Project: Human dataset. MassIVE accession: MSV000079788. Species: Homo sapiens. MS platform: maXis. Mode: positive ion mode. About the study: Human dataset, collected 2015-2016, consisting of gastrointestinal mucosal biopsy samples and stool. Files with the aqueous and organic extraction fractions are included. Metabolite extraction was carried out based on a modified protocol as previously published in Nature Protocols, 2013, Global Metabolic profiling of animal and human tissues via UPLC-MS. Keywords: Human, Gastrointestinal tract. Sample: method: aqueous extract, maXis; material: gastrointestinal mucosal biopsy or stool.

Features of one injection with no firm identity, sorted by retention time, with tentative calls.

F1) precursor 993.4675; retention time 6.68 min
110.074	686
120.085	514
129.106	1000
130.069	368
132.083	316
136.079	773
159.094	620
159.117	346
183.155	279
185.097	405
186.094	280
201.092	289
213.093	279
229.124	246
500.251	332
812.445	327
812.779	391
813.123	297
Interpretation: By mass alone: 159.117 C12H15+.

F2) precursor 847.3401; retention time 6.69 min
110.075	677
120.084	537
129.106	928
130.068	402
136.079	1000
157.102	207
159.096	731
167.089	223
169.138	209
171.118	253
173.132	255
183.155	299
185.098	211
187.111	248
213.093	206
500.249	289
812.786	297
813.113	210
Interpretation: By mass alone: 173.132 C13H17+, 157.102 C12H13+.

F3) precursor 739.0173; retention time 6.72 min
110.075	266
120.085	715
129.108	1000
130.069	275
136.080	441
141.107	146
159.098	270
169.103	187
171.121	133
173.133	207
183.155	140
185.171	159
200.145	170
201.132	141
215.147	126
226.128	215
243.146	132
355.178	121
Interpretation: By mass alone: 173.133 C13H17+.

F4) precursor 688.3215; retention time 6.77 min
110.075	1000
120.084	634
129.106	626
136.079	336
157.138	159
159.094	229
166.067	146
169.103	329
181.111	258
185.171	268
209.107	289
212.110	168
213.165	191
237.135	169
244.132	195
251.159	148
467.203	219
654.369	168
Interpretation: No annotation.

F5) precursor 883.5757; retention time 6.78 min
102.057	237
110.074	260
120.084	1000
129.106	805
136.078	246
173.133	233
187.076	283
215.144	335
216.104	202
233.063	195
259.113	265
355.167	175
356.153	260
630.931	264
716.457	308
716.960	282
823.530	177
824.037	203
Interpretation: By mass alone: 173.133 C13H17+.

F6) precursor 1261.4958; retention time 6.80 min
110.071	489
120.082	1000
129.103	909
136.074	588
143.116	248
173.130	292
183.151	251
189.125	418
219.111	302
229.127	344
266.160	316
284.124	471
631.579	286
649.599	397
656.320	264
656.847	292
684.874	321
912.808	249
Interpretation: By mass alone: 120.082 C8H10N+. Often a marker: 120.082 (phenylalanine immonium); isomers are possible.

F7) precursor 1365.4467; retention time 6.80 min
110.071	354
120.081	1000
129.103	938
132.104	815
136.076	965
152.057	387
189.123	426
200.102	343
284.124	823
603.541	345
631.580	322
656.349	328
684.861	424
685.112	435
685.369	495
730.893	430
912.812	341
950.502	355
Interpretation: By mass alone: 136.076 C8H10NO+, 120.081 C8H10N+. Often a marker: 136.076 (tyrosine immonium), 120.081 (phenylalanine immonium); isomers are possible.

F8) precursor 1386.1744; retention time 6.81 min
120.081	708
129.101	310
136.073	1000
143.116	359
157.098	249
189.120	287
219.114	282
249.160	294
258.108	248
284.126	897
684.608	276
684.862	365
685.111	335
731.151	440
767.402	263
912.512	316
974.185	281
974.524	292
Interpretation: By mass alone: 120.081 C8H10N+. Often a marker: 120.081 (phenylalanine immonium); isomers are possible.
